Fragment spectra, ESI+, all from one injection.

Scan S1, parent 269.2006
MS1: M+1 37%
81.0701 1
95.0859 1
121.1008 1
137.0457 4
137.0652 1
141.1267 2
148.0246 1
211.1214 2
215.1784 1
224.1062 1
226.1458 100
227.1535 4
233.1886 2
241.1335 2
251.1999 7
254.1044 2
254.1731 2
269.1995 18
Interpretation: Tentative formulas, best first: C18H25N2+, score 0.75. The first would be C18H24N2 as [M+H]+. Eluted at 1.1 min. CE 25.

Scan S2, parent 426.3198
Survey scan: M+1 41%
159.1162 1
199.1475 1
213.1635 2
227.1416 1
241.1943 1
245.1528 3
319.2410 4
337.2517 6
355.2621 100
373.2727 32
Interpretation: [M+NH4]+ of C24H40O5; best candidate, uncertain: cholic acid, CC(CCC(=O)O)C1CCC2C3C(O)CC4CC(O)CCC4(C)C3CC(O)C12C. Likely class: Steroids and steroid derivatives. Eluted at 1.2 min. CE 25.
Annotated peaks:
  337.2517 = C24H33O+ loss of H11NO4
  355.2621 = C24H35O2+ loss of H9NO3
  373.2727 = C24H37O3+ loss of 2 H2O + NH3
Candidates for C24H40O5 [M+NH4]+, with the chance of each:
  cholic acid, CC(CCC(=O)O)C1CCC2C3C(O)CC4CC(O)CCC4(C)C3CC(O)C12C: 64%
  avicholic acid, CC(CCC(=O)O)C1C(O)CC2C3C(O)CC4CC(O)CCC4(C)C3CCC21C: 4%
  other: 32%

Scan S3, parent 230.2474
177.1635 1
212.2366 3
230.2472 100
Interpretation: The ion is C14H32NO+. This scan alone may not settle the call. Eluted at 1.2 min. CE 25.

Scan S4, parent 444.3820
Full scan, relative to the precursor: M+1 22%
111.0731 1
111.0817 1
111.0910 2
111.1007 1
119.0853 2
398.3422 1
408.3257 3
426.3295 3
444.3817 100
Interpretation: Neutral losses: C2H6O to 398.3422. Fragments with one fitting formula: 119.0853 C9H11+. Eluted at 1.2 min. CE 25.

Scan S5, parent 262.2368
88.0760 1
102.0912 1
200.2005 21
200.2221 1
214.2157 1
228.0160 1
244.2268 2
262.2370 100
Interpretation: [M+H]+ of C14H31NO3; best candidate, uncertain: 2-[2-(2-hydroxyethoxy)ethyl-octylamino]ethanol, CCCCCCCCN(CCO)CCOCCO. Likely class: Organonitrogen compounds. This scan alone may not settle the call. Eluted at 1.3 min. CE 25.
Annotated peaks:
  88.0760 = C4H10NO+ loss of C10H22O2
  102.0912 = C5H12NO+ loss of C9H20O2
  200.2005 = C12H26NO+ loss of C2H6O2
  244.2268 = C14H30NO2+ loss of H2O
  262.2370 = C14H32NO3+ (precursor)
Candidates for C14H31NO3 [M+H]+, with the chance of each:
  2-[2-(2-hydroxyethoxy)ethyl-octylamino]ethanol, CCCCCCCCN(CCO)CCOCCO: 63%
  other: 37%

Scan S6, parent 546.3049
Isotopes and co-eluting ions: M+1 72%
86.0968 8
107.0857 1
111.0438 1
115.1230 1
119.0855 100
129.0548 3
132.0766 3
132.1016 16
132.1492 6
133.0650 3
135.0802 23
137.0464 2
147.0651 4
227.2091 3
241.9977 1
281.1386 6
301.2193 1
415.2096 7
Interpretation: Fragments with one fitting formula: 132.1492 C6H18N3+, 119.0855 C9H11+, 86.0968 C5H12N+. Eluted at 1.3 min. CE 25.

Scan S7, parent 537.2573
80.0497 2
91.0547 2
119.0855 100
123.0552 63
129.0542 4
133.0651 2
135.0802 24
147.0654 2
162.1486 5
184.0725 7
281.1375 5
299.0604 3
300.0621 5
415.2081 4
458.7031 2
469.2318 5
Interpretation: Fragments with one fitting formula: 162.1486 C8H20NO2+, 119.0855 C9H11+. Eluted at 1.3 min. CE 25.

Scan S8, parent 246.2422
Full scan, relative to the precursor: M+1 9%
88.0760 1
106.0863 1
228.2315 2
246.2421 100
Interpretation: The ion is C14H32NO2+. Likely class: Fatty Acyls. Eluted at 1.3 min. CE 25.

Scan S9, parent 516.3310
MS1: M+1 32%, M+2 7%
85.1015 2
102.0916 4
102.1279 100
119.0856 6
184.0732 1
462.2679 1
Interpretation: Tentative formulas, best first: C30H46NO6+, score 0.86. Assuming C30H46NO6+: assigned ions: 119.0856 C9H11+, 102.1279 C6H16N+, 102.0916 C5H12NO+. Eluted at 1.3 min. CE 25.

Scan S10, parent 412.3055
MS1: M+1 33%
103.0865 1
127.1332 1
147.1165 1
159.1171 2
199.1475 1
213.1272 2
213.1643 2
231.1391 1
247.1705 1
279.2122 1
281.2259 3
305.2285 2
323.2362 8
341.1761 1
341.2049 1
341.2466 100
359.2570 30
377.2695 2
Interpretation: [M+NH4]+ of C23H38O5; best candidate, uncertain: Norcholic acid, CC(CC(=O)O)C1CCC2C3C(O)CC4CC(O)CCC4(C)C3CC(O)C12C. Likely class: Steroids and steroid derivatives. Eluted at 1.3 min. CE 25.
Annotated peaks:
  323.2362 = C23H31O+ loss of H11NO4
  341.2466 = C23H33O2+ loss of H9NO3
  359.2570 = C23H35O3+ loss of 2 H2O + NH3
Candidates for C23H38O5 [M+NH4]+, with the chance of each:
  Norcholic acid, CC(CC(=O)O)C1CCC2C3C(O)CC4CC(O)CCC4(C)C3CC(O)C12C: 62%
  Noravicholic acid, CC(CC(=O)O)C1C(O)CC2C3C(O)CC4CC(O)CCC4(C)C3CCC21C: 8%
  CC(CCC(=O)O)C1CCC2C1C(O)CC1C2C(O)CC2CC(O)CCC21C: 5%
  CC12CCC(O)CC1CC(O)C1C2CC(O)C2(C)C(CCCC(=O)O)CCC12: 3%
  CC(CCC(=O)O)C1CCC2C3C(O)CC4CC(O)CCC4C3CC(O)C12C: 3%
  other: 19%

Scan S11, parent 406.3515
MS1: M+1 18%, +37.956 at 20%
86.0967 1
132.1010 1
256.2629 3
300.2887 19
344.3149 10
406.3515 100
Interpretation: Tentative composition C22H48NO5+. This scan alone may not settle the call. Eluted at 1.3 min. CE 25.

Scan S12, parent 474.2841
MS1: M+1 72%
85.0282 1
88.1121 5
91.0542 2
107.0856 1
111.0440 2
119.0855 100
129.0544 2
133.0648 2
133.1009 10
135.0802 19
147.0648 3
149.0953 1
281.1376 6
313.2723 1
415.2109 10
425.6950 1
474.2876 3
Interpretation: Neutral losses: C3H9N to 415.2109. Fragments with one fitting formula: 133.1009 C10H13+, 119.0855 C9H11+, 88.1121 C5H14N+. Eluted at 1.3 min. CE 25.

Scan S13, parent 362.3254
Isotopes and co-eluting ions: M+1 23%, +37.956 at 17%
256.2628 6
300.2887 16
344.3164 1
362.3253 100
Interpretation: Tentative composition C20H44NO4+. This scan alone may not settle the call. Eluted at 1.3 min. CE 25.

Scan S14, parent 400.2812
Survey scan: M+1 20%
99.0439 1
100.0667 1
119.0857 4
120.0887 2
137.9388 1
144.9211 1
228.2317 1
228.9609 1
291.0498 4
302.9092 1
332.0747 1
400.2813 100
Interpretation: The ion is C20H43KNO4+. This ion alone may not settle the call. Eluted at 1.3 min. CE 25.

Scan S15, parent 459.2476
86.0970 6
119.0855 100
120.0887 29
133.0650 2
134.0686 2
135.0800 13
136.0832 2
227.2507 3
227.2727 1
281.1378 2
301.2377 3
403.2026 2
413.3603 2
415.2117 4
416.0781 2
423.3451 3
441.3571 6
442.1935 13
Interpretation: Fragments with one fitting formula: 119.0855 C9H11+, 86.0970 C5H12N+. Eluted at 1.3 min. CE 25.

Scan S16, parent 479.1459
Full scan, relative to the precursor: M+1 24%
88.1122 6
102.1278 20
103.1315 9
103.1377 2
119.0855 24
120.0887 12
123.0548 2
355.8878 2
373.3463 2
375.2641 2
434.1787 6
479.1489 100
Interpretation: Tentative composition C25H28KO7+. This ion alone may not settle the call. Eluted at 1.3 min. CE 25.

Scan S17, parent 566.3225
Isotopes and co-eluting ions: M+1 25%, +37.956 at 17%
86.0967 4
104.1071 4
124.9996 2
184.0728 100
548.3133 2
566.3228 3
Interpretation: A weak lead: PC 22:5, C30H50NO8P, [M+H-H2O]+. Eluted at 1.3 min. CE 25.
Annotated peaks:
  184.0728 = C5H15NO4P+
  566.3228 = C30H49NO7P+ (precursor)

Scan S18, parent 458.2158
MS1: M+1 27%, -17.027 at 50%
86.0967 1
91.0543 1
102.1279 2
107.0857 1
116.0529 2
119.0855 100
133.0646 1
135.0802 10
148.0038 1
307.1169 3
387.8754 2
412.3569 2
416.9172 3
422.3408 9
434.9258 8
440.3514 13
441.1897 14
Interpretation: Tentative composition C25H32NO7+. Eluted at 1.4 min. CE 25.
Annotated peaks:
  119.0855 = C9H11+
  135.0802 = C9H11O+
  441.1897 = C25H29O7+ loss of NH3

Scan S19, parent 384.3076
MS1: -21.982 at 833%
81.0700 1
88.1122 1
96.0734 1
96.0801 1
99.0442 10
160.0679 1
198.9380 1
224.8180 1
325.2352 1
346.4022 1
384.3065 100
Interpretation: Neutral losses: C3H9N to 325.2352. Fragments with one fitting formula: 99.0442 C5H7O2+, 88.1122 C5H14N+, 81.0700 C6H9+. Eluted at 1.4 min. CE 25.

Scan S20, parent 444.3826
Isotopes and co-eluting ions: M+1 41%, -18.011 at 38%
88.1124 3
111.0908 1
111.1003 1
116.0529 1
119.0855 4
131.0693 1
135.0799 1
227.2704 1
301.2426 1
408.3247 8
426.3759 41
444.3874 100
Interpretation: Tentative formulas, best first: C29H50NO2+, score 0.96. The first would be C29H49NO2 as [M+H]+. Assuming C29H50NO2+: main product ions: 426.3759 C29H48NO+, 119.0855 C9H11+, 88.1124 C5H14N+. Eluted at 1.4 min. CE 25.

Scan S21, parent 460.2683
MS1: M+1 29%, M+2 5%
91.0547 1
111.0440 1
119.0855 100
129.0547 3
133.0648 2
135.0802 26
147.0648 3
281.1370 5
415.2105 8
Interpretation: Tentative formulas, best first: C26H38NO6+, score 0.86. Assuming C26H38NO6+: fragments: 415.2105 C24H31O6+, 135.0802 C9H11O+, 119.0855 C9H11+. Eluted at 1.4 min. CE 25.

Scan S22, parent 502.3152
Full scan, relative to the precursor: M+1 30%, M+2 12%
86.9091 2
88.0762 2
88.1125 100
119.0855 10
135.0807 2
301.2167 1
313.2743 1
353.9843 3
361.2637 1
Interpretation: Fragments with one fitting formula: 119.0855 C9H11+, 88.1125 C5H14N+. Tentative formulas, best first: C29H44NO6+, score 0.88. Eluted at 1.4 min. CE 25.

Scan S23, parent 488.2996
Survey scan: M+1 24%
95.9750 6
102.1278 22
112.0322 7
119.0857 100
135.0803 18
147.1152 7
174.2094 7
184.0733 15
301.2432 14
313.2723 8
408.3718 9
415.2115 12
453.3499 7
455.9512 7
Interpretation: The ion is C28H42NO6+. This scan alone may not settle the call. Eluted at 1.4 min. CE 25.
Annotated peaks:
  102.1278 = C6H16N+
  119.0857 = C9H11+
  135.0803 = C9H11O+
  184.0733 = C9H12O4+•
  415.2115 = C24H31O6+ loss of C4H11N

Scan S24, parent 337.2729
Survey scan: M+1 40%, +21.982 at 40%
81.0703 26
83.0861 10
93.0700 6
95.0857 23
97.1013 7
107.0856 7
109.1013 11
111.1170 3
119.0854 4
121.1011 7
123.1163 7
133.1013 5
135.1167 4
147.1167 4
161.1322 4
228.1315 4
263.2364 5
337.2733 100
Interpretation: Likely formula C21H38O4 ([M+H-H2O]+, ion C21H37O3+). Eluted at 1.5 min. CE 25.
Annotated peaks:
  81.0703 = C6H9+
  83.0861 = C6H11+
  93.0700 = C7H9+
  95.0857 = C7H11+
  97.1013 = C7H13+
  107.0856 = C8H11+
  109.1013 = C8H13+
  111.1170 = C8H15+
  119.0854 = C9H11+
  121.1011 = C9H13+
  123.1163 = C9H15+
  133.1013 = C10H13+
  135.1167 = C10H15+
  147.1167 = C11H15+ loss of C10H22O3
  161.1322 = C12H17+ loss of C9H20O3
  263.2364 = C18H31O+ loss of C3H6O2
  337.2733 = C21H37O3+ (precursor)

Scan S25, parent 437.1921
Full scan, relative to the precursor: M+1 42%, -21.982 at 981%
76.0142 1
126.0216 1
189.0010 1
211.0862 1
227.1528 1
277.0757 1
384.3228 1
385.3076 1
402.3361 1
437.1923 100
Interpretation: Tentative composition C24H30NaO6+. This ion alone may not settle the call. Eluted at 1.5 min. CE 25.

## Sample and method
Species: Mus musculus
Mass spectrometer: Thermo Q Exactive Plus Orbitrap
Material: liver
Treatment: 24 h fasting then N-acetylcysteine
Method: positive mode, reversed phase C18
Genotype: wild type
Time: 3 h NAC
This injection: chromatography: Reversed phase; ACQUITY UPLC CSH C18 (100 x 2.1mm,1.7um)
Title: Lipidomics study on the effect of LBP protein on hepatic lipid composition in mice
